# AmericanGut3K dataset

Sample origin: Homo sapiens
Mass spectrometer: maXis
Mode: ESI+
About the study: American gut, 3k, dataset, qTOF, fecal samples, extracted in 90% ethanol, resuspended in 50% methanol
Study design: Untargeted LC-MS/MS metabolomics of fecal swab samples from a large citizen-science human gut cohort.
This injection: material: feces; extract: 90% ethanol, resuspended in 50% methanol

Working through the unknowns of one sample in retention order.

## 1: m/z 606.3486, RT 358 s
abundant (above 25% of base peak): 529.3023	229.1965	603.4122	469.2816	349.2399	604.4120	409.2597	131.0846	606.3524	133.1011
The ion is C29H52NO12+. A better scan would help confirm this.

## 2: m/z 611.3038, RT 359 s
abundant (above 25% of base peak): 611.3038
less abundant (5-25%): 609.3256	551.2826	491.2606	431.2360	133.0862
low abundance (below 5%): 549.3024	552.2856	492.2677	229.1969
Best ion formula, uncertain: C29H48NaO12+. A better scan would help confirm this. (p = 0.78).
Fragment ions: 549.3024 C28H46NaO9+ (loss of CH2O3); 551.2826 C27H44NaO10+ (loss of C2H4O2); 611.3038 C29H48NaO12+ (precursor)

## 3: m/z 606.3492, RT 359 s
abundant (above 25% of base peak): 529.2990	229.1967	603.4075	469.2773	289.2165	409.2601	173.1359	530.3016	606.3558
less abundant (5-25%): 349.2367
The ion is C29H52NO12+. A better scan would help confirm this.

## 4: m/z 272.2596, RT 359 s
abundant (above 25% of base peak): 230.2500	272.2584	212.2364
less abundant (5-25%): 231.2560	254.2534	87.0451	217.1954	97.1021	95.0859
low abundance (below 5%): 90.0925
The ion is C16H34NO2+. A better scan would help confirm this.

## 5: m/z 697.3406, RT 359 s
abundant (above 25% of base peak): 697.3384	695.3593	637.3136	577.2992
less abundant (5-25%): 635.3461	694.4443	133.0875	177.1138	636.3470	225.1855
Best ion formula, uncertain: C33H54NaO14+. A better scan would help confirm this.

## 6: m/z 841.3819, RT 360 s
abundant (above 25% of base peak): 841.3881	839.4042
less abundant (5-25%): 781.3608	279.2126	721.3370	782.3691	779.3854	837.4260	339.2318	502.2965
Best ion formula, uncertain: C41H54N8NaO10+. A better scan would help confirm this. (p = 0.77).
Fragment ions: 279.2126 C10H27N6O3+; 339.2318 C23H31O2+; 779.3854 C40H52N8NaO7+ (loss of CH2O3); 781.3608 C39H50N8NaO8+ (loss of C2H4O2); 841.3881 C41H54N8NaO10+ (precursor)

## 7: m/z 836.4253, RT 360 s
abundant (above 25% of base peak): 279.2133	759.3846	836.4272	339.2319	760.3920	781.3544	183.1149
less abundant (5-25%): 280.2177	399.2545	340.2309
Best ion formula, uncertain: C39H66NO18+. Another ion of the same compound would help confirm this.

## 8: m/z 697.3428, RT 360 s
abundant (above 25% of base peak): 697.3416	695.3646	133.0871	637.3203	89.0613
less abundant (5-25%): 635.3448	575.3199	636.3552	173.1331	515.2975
Best ion formula, uncertain: C33H54NaO14+. A better scan would help confirm this.

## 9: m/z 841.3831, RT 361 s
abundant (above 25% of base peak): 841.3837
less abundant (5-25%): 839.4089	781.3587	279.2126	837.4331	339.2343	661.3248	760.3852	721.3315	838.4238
Best ion formula, uncertain: C41H54N8NaO10+. A better scan would help confirm this. (p = 0.78).
Fragment ions: 279.2126 C10H27N6O3+; 781.3587 C39H50N8NaO8+ (loss of C2H4O2); 841.3837 C41H54N8NaO10+ (precursor)

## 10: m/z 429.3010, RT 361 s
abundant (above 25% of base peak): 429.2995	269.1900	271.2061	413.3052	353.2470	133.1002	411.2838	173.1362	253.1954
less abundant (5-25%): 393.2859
The ion is C27H41O4+.

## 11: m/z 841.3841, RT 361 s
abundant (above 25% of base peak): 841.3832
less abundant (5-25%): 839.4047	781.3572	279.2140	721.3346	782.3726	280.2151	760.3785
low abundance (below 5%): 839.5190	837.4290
Best ion formula, uncertain: C41H54N8NaO10+. A better scan would help confirm this. (p = 0.79)

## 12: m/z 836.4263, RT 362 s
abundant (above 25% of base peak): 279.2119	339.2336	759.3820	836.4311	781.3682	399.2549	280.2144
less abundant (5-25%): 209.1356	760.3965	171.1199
Best ion formula, uncertain: C39H66NO18+. Another ion of the same compound would help confirm this.

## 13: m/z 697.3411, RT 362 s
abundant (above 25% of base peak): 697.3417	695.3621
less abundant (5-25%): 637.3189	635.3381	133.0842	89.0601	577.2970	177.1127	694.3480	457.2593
Best ion formula, uncertain: C33H54NaO14+. A better scan would help confirm this.

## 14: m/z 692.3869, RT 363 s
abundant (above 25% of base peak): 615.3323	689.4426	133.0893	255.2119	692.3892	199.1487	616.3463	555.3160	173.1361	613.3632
Best ion formula, uncertain: C33H58NO14+. A better scan would help confirm this. (p = 0.81).
Fragment ions: 199.1487 C15H19+; 555.3160 C29H47O10+; 615.3323 C31H51O12+ (loss of C2H7NO2); 616.3463 C31H52O12+•; 692.3892 C33H58NO14+ (precursor)

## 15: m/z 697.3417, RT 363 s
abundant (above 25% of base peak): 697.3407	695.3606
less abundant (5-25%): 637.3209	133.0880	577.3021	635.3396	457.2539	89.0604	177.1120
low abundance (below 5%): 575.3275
Best ion formula, uncertain: C33H54NaO14+. A better scan would help confirm this. (p = 0.81).
Fragment ions: 89.0604 C4H9O2+; 457.2539 C25H38NaO6+; 575.3275 C25H51O14+; 577.3021 C31H45O10+; 635.3396 C32H52NaO11+ (loss of CH2O3); 697.3407 C33H54NaO14+ (precursor)

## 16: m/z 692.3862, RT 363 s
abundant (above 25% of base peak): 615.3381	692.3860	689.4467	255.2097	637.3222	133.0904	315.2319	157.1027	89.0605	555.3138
Best ion formula, uncertain: C33H58NO14+. (p = 0.58).
Fragment ions: 89.0605 C4H9O2+; 255.2097 C19H27+; 315.2319 C21H31O2+; 555.3138 C29H47O10+; 615.3381 C31H51O12+ (loss of C2H7NO2); 692.3860 C33H58NO14+ (precursor)

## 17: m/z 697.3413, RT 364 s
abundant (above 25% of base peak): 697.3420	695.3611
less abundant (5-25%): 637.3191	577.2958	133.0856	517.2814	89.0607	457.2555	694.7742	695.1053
Best ion formula, uncertain: C33H54NaO14+. A better scan would help confirm this. (p = 0.81).
Fragment ions: 457.2555 C25H38NaO6+; 517.2814 C22H45O13+; 637.3191 C31H50NaO12+ (loss of C2H4O2); 697.3420 C33H54NaO14+ (precursor)

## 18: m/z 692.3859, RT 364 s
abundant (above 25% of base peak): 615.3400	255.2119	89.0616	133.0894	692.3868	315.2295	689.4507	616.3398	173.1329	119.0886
Best ion formula, uncertain: C33H58NO14+. A better scan would help confirm this.

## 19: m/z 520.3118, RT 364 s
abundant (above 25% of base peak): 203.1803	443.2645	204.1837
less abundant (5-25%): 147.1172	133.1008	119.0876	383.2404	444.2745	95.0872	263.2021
Best ion formula, uncertain: C25H46NO10+. (p = 0.70).
Fragment ions: 147.1172 C11H15+; 203.1803 C15H23+; 383.2404 C21H35O6+; 443.2645 C23H39O8+ (loss of C2H7NO2)

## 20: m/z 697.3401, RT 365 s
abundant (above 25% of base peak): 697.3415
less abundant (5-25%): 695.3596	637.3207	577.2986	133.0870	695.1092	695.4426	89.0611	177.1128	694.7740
Best ion formula, uncertain: C33H54NaO14+. A better scan would help confirm this.

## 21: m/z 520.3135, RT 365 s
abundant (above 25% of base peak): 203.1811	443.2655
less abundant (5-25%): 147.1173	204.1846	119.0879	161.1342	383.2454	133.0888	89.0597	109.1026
The ion is C25H46NO10+. A better scan would help confirm this.

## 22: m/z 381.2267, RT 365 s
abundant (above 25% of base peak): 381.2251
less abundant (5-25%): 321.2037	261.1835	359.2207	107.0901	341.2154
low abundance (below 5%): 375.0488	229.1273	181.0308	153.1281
Best ion formula, uncertain: C21H33O6+.

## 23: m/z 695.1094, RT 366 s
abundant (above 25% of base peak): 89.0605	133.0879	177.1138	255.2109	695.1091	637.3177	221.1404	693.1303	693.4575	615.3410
Low-mass fragments fit 89.0605 C4H9O2+. Formula: undetermined. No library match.

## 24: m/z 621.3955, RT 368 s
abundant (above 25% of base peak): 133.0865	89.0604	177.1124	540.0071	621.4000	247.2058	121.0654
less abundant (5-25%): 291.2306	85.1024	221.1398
Low-mass fragments fit 121.0654 C8H9O+, 89.0604 C4H9O2+. Formula: undetermined. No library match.

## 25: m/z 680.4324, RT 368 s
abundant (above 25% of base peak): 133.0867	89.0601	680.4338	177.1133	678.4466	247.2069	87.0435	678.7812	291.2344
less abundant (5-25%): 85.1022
Low-mass fragments fit 89.0601 C4H9O2+, 87.0435 C4H7O2+. Formula: undetermined. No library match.

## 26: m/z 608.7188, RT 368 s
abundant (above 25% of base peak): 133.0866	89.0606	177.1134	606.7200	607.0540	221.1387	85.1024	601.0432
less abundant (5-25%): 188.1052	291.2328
Low-mass fragments fit 89.0606 C4H9O2+. Formula: undetermined. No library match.

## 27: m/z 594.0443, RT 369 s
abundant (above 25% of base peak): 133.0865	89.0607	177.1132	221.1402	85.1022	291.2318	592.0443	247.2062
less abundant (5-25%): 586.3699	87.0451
Formula: undetermined. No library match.

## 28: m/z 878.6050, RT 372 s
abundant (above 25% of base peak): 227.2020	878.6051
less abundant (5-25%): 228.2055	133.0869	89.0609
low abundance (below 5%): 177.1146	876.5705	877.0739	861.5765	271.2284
Best ion formula, uncertain: C42H88NO17+. Another ion of the same compound would help confirm this.

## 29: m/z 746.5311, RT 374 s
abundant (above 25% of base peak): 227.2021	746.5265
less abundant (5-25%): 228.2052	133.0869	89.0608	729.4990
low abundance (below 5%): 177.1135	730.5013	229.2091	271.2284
Best ion formula, uncertain: C36H76NO14+. A better scan would help confirm this.

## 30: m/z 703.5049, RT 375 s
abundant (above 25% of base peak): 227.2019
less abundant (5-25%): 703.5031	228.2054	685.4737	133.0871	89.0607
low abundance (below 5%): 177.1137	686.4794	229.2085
Best ion formula, uncertain: C34H72NO13+. What was isolated is the M+1 isotope of that ion.

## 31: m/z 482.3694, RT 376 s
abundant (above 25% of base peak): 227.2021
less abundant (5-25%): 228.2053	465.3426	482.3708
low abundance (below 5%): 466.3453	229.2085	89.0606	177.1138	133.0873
Best ion formula, uncertain: C24H52NO8+. This spectrum alone may not be enough to confirm it.

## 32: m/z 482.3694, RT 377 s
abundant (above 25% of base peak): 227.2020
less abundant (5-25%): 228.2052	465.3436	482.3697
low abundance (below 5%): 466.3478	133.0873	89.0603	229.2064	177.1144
Best ion formula, uncertain: C24H52NO8+. This spectrum alone may not be enough to confirm it.

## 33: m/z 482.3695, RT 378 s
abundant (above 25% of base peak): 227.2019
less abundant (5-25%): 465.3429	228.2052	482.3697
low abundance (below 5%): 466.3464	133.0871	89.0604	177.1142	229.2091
Best ion formula, uncertain: C24H52NO8+. This spectrum alone may not be enough to confirm it.

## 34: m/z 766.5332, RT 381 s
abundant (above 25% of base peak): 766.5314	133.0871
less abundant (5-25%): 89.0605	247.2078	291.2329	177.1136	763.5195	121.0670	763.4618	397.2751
Best ion formula, uncertain: C39H76NO13+. A better scan would help confirm this.
